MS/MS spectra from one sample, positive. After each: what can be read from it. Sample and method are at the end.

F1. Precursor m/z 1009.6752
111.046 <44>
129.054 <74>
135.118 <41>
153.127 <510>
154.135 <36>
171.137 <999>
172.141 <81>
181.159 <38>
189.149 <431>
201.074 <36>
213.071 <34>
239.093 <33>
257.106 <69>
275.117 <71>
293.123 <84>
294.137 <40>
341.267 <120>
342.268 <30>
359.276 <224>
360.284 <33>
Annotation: [2M+H]+ of C26H48O9; a weak lead is Rha-C10-C10, CCCCCCCC(CC(=O)O)OC(=O)CC(CCCCCCC)OC1OC(C)C(O)C(O)C1O or something close to it. Class: Fatty Acyls. This ion alone may not settle the call. Confidence 0.69. It comes off at 5.4 min.
Peak formulas, by exact mass: m/z 111.046 C6H7O2+; m/z 129.054 C6H9O3+; m/z 135.118 C10H15+; m/z 153.127 C10H17O+; m/z 171.137 C10H19O2+; m/z 189.149 C10H21O3+; m/z 293.123 C12H21O8+; m/z 341.267 C20H37O4+

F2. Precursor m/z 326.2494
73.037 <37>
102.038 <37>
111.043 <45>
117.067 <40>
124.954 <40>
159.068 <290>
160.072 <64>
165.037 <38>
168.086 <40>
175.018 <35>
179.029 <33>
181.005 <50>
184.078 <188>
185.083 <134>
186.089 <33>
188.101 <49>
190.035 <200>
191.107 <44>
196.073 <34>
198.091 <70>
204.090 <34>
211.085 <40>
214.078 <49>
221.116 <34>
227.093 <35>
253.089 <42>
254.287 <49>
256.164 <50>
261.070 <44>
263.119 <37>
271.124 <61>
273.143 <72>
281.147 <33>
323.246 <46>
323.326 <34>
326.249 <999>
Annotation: Best ion formula, uncertain: C22H32NO+. A better scan would help confirm this. It comes off at 5.6 min.

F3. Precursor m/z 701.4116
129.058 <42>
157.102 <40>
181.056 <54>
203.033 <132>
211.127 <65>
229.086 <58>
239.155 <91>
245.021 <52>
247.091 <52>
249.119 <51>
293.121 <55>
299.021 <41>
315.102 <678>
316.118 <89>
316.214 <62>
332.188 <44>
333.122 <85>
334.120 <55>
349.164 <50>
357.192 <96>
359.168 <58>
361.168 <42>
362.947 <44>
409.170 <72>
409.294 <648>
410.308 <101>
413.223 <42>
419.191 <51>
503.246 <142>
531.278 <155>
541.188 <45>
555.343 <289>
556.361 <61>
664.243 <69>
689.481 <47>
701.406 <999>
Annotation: [M+Na]+ of C34H62O13; a weak lead is CCCCCCCCCC(CC(=O)O)OC(=O)CC(CCCCCCC)OC1OC(C)C(O)C(O)C1OC1OC(C)C(O)C(O)C1O or something close to it. Class: Fatty Acyls. A better scan would help confirm this. Confidence 0.52. It comes off at 5.5 min.
Peak formulas, by exact mass: m/z 157.102 C12H13+; m/z 555.343 C26H51O12+; m/z 701.406 C34H62NaO13+ (precursor)
Candidates for C34H62O13 [M+Na]+, with the chance of each: CCCCCCCCCC(CC(=O)O)OC(=O)CC(CCCCCCC)OC1OC(C)C(O)C(O)C1OC1OC(C)C(O)C(O)C1O: 34%; other: 66%

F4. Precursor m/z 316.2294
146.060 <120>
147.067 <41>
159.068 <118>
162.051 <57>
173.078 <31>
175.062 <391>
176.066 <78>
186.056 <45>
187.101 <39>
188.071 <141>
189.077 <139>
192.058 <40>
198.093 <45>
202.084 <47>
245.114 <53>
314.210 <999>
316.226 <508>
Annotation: Best ion formula, uncertain: C20H30NO2+. It comes off at 5.2 min.

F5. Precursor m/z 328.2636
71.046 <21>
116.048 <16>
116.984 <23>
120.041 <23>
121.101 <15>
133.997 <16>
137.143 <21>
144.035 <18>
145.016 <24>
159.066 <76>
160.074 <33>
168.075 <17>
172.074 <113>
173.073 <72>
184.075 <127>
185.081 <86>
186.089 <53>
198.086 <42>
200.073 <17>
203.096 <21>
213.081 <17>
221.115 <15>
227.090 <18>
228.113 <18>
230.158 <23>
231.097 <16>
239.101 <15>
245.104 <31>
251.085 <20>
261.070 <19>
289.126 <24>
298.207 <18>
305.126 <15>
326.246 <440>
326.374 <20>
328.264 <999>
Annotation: Composition C22H34NO+; not identified further. It comes off at 5.6 min.

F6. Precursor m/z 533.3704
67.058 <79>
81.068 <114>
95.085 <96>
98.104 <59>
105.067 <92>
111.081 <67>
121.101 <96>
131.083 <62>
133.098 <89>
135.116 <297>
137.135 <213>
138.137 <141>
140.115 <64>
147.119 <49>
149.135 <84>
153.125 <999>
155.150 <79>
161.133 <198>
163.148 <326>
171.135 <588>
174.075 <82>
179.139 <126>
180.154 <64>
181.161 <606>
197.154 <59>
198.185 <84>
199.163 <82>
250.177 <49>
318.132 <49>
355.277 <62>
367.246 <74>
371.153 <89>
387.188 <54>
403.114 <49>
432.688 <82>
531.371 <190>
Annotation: Ion C28H53O9+, likely [M+H]+ of C28H52O9; structure open. Some main peaks are unassigned, so the spectrum may be mixed. It comes off at 5.5 min.

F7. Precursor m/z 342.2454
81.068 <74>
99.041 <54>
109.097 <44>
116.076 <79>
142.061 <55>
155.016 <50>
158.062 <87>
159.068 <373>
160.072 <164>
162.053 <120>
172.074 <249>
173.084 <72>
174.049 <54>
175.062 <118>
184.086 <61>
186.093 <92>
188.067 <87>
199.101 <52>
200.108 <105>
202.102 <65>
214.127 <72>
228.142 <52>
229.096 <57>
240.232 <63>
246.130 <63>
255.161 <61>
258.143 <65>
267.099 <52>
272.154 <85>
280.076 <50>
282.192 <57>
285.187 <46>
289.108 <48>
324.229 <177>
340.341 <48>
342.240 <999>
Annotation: Best ion formula, uncertain: C22H32NO2+. It comes off at 5.3 min.

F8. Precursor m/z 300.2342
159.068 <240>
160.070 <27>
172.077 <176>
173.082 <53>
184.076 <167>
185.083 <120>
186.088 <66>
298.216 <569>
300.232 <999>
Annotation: Composition C20H30NO+; not identified further. It comes off at 5.1 min.

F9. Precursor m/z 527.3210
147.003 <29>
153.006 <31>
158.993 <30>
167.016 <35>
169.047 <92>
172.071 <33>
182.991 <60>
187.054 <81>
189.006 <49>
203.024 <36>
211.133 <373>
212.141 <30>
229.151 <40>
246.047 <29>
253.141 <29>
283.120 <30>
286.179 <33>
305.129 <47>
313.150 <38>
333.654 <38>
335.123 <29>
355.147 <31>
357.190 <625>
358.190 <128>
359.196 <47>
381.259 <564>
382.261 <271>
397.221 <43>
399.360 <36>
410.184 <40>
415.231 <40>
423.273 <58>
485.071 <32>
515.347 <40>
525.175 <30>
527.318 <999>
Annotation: [M+Na]+ of C26H48O9; probably Rha-C10-C10, CCCCCCCC(CC(=O)O)OC(=O)CC(CCCCCCC)OC1OC(C)C(O)C(O)C1O or a near isomer. Class: Fatty Acyls. Confidence 0.77. It comes off at 5.2 min.
Peak formulas, by exact mass: m/z 158.993 C5H3O6+; m/z 169.047 C6H10NaO4+; m/z 211.133 C12H19O3+; m/z 283.120 C14H19O6+; m/z 313.150 C12H25O9+; m/z 381.259 C20H38NaO5+; m/z 397.221 C19H34NaO7+; m/z 527.318 C26H48NaO9+ (precursor)
Candidates for C26H48O9 [M+Na]+, with the chance of each: Rha-C10-C10, CCCCCCCC(CC(=O)O)OC(=O)CC(CCCCCCC)OC1OC(C)C(O)C(O)C1O: 77%; other: 23%

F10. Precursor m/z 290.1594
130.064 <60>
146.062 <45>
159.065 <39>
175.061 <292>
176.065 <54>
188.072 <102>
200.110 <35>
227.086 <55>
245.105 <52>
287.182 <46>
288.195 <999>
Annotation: Reads as calcium adduct ion (CaC13H29NOCl+). Confidence 0.60. It comes off at 5.4 min.

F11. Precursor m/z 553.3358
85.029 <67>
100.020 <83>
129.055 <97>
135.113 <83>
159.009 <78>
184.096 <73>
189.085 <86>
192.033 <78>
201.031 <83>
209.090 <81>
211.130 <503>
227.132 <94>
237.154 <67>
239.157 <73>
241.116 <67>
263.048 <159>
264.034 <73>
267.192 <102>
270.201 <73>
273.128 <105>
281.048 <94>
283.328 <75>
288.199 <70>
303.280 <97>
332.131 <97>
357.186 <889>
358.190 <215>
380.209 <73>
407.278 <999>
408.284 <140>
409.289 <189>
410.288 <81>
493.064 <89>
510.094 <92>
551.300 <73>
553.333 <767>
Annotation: Ion C28H50NaO9+, likely [M+Na]+ of C28H50O9; structure open. Class: Fatty Acyls. A better scan would help confirm this. Confidence 0.92. It comes off at 5.6 min.
Peak formulas, by exact mass: m/z 85.029 C4H5O2+; m/z 129.055 C6H9O3+; m/z 357.186 C16H30NaO7+; m/z 407.278 C22H40NaO5+; m/z 409.289 C22H42NaO5+; m/z 553.333 C28H50NaO9+ (precursor)
Candidates for C28H50O9 [M+Na]+, with the chance of each: CCCCCCC=CCC(CC(=O)OC(CCCCCCC)CC(=O)O)OC1OC(C)C(O)C(O)C1O: 18%; CCCCCCCC=CC(CC(=O)O)OC(=O)CC(CCCCCCC)OC1OC(C)C(O)C(O)C1O (in silico): 6%; other: 76%

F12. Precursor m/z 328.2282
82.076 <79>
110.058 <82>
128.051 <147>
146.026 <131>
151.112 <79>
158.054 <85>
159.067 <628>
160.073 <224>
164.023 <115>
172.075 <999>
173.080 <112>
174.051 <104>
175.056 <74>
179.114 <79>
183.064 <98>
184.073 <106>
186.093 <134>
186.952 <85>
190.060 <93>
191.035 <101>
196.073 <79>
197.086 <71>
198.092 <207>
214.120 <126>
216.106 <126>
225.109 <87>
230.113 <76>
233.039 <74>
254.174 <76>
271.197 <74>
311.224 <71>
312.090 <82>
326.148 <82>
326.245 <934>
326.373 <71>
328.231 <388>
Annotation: Best ion formula, uncertain: C21H30NO2+. Class: Quinolines and derivatives. Confidence 0.69. It comes off at 5.1 min.
Peak formulas, by exact mass: m/z 128.051 C9H6N+; m/z 151.112 C10H15O+; m/z 172.075 C11H10NO+; m/z 186.093 C12H12NO+; m/z 198.092 C13H12NO+; m/z 328.231 C21H30NO2+ (precursor)

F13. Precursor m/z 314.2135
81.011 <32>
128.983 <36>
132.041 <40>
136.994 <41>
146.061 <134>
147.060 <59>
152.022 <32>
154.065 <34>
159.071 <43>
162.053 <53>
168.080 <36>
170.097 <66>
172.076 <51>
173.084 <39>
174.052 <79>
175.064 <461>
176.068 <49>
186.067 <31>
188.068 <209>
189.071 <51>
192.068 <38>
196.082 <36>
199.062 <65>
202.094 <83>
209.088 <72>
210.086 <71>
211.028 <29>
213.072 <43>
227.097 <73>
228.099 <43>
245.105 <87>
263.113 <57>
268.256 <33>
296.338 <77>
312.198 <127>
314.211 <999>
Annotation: Best ion formula, uncertain: C20H28NO2+. It comes off at 5.2 min.

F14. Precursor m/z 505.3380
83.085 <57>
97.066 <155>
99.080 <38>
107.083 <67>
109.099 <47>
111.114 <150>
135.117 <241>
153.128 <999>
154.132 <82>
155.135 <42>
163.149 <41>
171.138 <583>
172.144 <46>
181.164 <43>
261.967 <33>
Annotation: [M+H]+ of C26H48O9; probably Rha-C10-C10, CCCCCCCC(CC(=O)O)OC(=O)CC(CCCCCCC)OC1OC(C)C(O)C(O)C1O or a near isomer. Class: Fatty Acyls. Confidence 0.78. It comes off at 5.4 min.
Peak formulas, by exact mass: m/z 83.085 C6H11+; m/z 97.066 C6H9O+; m/z 135.117 C10H15+; m/z 153.128 C10H17O+; m/z 163.149 C12H19+; m/z 171.138 C10H19O2+
Candidates for C26H48O9 [M+H]+, with the chance of each: Rha-C10-C10, CCCCCCCC(CC(=O)O)OC(=O)CC(CCCCCCC)OC1OC(C)C(O)C(O)C1O: 78%; other: 22%

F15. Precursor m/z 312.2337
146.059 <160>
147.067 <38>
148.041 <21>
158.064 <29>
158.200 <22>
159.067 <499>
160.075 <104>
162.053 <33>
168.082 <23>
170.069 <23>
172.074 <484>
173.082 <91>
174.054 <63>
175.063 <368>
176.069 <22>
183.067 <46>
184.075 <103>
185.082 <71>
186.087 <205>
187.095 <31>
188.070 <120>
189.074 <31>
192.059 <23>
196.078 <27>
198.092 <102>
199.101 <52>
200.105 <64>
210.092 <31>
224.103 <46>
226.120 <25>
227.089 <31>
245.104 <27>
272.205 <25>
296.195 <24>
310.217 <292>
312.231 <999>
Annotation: Ion C21H30NO+, likely [M+H]+ of C21H29NO; structure open. Class: Quinolines and derivatives. A better scan would help confirm this. Confidence 0.87. It comes off at 5.1 min.
Peak formulas, by exact mass: m/z 146.059 C9H8NO+; m/z 160.075 C10H10NO+; m/z 168.082 C12H10N+; m/z 172.074 C11H10NO+; m/z 184.075 C12H10NO+; m/z 198.092 C13H12NO+; m/z 200.105 C13H14NO+; m/z 226.120 C15H16NO+ (loss of C6H14); m/z 312.231 C21H30NO+ (precursor)
Candidates for C21H29NO [M+H]+, with the chance of each: 2-(3'-(2'-hexylcyclopropyl)propyl)-4-hydroxyquinoline, CCCCCCC1CC1CCCc1cc(=O)c2ccccc2[nH]1: 7%; CCCCCCCCCC=CCc1cc(=O)c2ccccc2[nH]1 (in silico): 6%; other: 87%

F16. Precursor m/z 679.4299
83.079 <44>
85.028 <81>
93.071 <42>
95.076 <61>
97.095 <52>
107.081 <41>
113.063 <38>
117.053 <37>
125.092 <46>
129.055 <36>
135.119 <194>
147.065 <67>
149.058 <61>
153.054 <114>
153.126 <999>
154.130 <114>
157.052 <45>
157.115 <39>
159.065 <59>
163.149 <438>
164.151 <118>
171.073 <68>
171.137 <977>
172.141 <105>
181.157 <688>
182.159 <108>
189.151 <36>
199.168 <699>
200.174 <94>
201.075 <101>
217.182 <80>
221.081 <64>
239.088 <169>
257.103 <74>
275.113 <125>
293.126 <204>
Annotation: [M+H]+ of C34H62O13; a weak lead is CCCCCCCCCC(CC(=O)OC(CCCCCCC)CC(=O)O)OC1OC(C)C(O)C(O)C1OC1OC(C)C(O)C(O)C1O or something close to it. Class: Fatty Acyls. Confidence 0.52. It comes off at 5.5 min.
Peak formulas, by exact mass: m/z 85.028 C4H5O2+; m/z 93.071 C7H9+; m/z 147.065 C6H11O4+; m/z 149.058 C9H9O2+; m/z 153.054 C8H9O3+; m/z 153.126 C10H17O+; m/z 159.065 C7H11O4+; m/z 163.149 C12H19+; m/z 171.137 C10H19O2+; m/z 181.157 C12H21O+; m/z 199.168 C12H23O2+; m/z 201.075 C9H13O5+; m/z 221.081 C12H13O4+; m/z 239.088 C19H11+; m/z 257.103 C12H17O6+; m/z 275.113 C12H19O7+; m/z 293.126 C12H21O8+
Candidates for C34H62O13 [M+H]+, with the chance of each: CCCCCCCCCC(CC(=O)OC(CCCCCCC)CC(=O)O)OC1OC(C)C(O)C(O)C1OC1OC(C)C(O)C(O)C1O: 18%; CCCCCCCCCC(CC(=O)O)OC(=O)CC(CCCCCCC)OC1OC(C)C(O)C(O)C1OC1OC(C)C(O)C(O)C1O: 14%; other: 68%

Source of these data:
Species: Pseudomonas aeruginosa
Mass spectrometer: microTOF LC
Genotype: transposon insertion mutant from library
Strain: PA14
Extract: ethyl acetate/methanol
Data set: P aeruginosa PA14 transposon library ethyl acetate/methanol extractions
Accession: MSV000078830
